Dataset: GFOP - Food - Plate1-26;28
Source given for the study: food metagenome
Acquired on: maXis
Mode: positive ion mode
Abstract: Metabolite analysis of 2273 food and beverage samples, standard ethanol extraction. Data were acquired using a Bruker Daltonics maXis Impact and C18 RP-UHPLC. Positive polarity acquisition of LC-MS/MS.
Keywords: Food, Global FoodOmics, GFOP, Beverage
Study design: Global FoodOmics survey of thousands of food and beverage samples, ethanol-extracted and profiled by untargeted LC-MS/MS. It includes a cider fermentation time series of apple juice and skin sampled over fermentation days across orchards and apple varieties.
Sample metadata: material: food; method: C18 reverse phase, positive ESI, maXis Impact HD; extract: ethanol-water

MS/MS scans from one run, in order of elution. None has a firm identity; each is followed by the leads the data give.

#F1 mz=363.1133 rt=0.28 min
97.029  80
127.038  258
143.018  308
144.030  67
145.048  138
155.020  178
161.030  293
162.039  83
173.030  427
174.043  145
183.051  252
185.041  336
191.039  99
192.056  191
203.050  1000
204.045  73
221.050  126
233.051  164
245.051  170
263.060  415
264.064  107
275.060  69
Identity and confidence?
Precursor loses C6H12O6 to 183.051.

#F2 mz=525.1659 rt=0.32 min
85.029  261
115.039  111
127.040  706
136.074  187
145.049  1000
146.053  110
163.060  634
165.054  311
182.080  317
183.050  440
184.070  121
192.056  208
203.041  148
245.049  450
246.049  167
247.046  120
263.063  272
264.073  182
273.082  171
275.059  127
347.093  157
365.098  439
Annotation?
By mass alone: 163.060 C6H11O5+, 127.040 C6H7O3+, 115.039 C5H7O3+, 85.029 C4H5O2+. Often a marker: 163.060 (hexose oxonium); isomers are possible.

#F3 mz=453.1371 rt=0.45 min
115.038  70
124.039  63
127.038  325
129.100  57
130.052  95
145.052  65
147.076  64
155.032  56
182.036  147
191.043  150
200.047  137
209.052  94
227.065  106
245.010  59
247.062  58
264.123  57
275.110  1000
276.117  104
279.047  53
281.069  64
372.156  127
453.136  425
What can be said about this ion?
Composition C16H30KO12+; not identified further. This ion alone may not settle the call.

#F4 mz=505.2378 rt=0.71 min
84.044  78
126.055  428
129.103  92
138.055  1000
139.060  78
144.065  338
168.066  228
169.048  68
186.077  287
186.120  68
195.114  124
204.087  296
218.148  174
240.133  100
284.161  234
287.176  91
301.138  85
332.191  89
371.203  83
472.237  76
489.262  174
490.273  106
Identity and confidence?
By mass alone: 168.066 C8H10NO3+, 144.065 C6H10NO3+, 129.103 C6H13N2O+, 126.055 C6H8NO2+, 84.044 C4H6NO+.

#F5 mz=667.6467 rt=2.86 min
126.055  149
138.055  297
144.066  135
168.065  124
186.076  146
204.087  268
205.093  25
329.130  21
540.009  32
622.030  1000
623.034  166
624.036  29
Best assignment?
By mass alone: 144.066 C6H10NO3+, 138.055 C7H8NO2+.

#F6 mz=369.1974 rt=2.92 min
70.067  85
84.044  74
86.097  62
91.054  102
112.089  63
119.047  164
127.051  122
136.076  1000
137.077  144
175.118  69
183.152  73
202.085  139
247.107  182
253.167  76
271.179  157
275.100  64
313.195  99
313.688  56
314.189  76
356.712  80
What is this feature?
By mass alone: 136.076 C8H10NO+, 91.054 C7H7+, 86.097 C5H12N+, 84.044 C4H6NO+. Often a marker: 136.076 (tyrosine immonium); isomers are possible.

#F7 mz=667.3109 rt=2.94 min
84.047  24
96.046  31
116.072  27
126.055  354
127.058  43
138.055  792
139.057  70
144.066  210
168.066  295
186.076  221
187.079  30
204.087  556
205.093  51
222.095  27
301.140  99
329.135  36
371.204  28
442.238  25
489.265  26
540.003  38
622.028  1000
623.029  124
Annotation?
By mass alone: 168.066 C8H10NO3+, 144.066 C6H10NO3+, 138.055 C7H8NO2+, 126.055 C6H8NO2+.

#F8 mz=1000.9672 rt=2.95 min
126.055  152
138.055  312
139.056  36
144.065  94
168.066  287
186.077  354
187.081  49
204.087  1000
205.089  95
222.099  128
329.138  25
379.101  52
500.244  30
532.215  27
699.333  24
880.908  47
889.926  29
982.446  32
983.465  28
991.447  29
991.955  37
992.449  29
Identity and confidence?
By mass alone: 168.066 C8H10NO3+, 144.065 C6H10NO3+, 138.055 C7H8NO2+, 126.055 C6H8NO2+.

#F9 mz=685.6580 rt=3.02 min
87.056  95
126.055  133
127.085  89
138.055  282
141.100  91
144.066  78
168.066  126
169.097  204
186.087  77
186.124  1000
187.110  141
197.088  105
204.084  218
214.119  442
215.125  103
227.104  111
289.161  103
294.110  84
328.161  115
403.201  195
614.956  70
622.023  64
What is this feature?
By mass alone: 169.097 C8H13N2O2+, 168.066 C8H10NO3+, 144.066 C6H10NO3+, 138.055 C7H8NO2+, 87.056 C3H7N2O+.

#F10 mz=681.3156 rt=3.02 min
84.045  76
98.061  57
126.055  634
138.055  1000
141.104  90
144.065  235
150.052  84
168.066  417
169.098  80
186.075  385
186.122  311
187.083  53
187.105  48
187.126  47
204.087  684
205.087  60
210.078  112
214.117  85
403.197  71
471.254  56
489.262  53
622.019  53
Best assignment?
By mass alone: 169.098 C8H13N2O2+, 168.066 C8H10NO3+, 138.055 C7H8NO2+, 126.055 C6H8NO2+, 98.061 C5H8NO+.

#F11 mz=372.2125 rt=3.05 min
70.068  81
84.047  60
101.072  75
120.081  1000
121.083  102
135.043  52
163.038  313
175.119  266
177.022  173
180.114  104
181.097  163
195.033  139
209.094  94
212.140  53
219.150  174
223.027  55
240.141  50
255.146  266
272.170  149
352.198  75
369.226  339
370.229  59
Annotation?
By mass alone: 120.081 C8H10N+, 101.072 C4H9N2O+. Often a marker: 120.081 (phenylalanine immonium); isomers are possible.

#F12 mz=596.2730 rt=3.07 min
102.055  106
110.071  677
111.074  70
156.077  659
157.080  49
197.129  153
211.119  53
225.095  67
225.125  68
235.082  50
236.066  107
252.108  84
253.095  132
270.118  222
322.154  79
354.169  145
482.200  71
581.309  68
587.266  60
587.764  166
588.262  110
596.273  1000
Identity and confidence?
By mass alone: 156.077 C6H10N3O2+, 110.071 C5H8N3+, 102.055 C4H8NO2+. Often a marker: 110.071 (histidine immonium); isomers are possible.

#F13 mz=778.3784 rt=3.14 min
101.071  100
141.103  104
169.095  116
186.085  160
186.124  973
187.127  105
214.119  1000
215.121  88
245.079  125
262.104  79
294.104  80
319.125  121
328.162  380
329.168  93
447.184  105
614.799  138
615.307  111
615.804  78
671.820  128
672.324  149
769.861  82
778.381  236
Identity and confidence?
By mass alone: 141.103 C7H13N2O+, 101.071 C4H9N2O+.

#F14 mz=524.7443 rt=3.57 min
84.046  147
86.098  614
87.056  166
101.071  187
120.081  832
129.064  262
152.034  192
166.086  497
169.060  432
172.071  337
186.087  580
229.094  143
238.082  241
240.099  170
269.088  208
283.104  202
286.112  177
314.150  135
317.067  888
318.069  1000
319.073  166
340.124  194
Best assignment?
By mass alone: 169.060 C7H9N2O3+, 120.081 C8H10N+, 101.071 C4H9N2O+. Often a marker: 120.081 (phenylalanine immonium); isomers are possible.

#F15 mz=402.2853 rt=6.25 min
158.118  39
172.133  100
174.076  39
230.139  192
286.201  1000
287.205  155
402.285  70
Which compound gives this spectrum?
[M+H]+ of C21H39NO6; best candidate, uncertain: butyl 3-[bis(3-butoxy-3-oxopropyl)amino]propanoate, CCCCOC(=O)CCN(CCC(=O)OCCCC)CCC(=O)OCCCC. (p = 0.54).
Chance of each structure for C21H39NO6 [M+H]+: butyl 3-[bis(3-butoxy-3-oxopropyl)amino]propanoate, CCCCOC(=O)CCN(CCC(=O)OCCCC)CCC(=O)OCCCC 54% | CC(C)COC(=O)CCN(CCC(=O)OCC(C)C)CCC(=O)OCC(C)C 9% | none of these 37%
Annotated peaks: 402.285 C21H40NO6+ (precursor) | 286.201 C15H28NO4+ | 230.139 C11H20NO4+ | 172.133 C9H18NO2+

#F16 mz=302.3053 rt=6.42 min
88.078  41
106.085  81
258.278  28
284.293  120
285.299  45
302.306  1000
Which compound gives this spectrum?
Composition C18H40NO2+; not identified further.

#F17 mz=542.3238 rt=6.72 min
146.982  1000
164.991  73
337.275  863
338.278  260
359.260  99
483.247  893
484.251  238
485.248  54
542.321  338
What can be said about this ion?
C26H50NNaO7P+; most likely C26H50NO7P as [M+Na]+. No structure assigned. (p = 0.99).
Annotated peaks: 542.321 C26H50NNaO7P+ (precursor) | 359.260 C23H35O3+ | 337.275 C21H37O3+ | 146.982 C2H5NaO4P+

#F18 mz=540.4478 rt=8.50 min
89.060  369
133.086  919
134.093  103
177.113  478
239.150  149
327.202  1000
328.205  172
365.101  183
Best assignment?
Tentatively CCCCCCCCCCCCCCOCCOCCOCCOCCOCCOCCOCCO or a related isomer (C28H58O8, [M+NH4]+). Likely class: Organooxygen compounds. (p = 0.58).
Chance of each structure for C28H58O8 [M+NH4]+: CCCCCCCCCCCCCCOCCOCCOCCOCCOCCOCCOCCO 58% | none of these 42%
Annotated peaks: 327.202 C14H31O8+ | 239.150 C10H23O6+

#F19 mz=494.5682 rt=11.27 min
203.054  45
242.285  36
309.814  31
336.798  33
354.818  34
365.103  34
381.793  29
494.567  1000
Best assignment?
Best ion formula, uncertain: C34H72N+. A better scan would help confirm this.

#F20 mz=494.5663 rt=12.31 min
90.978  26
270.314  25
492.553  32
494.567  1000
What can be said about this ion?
Composition C34H72N+; not identified further.
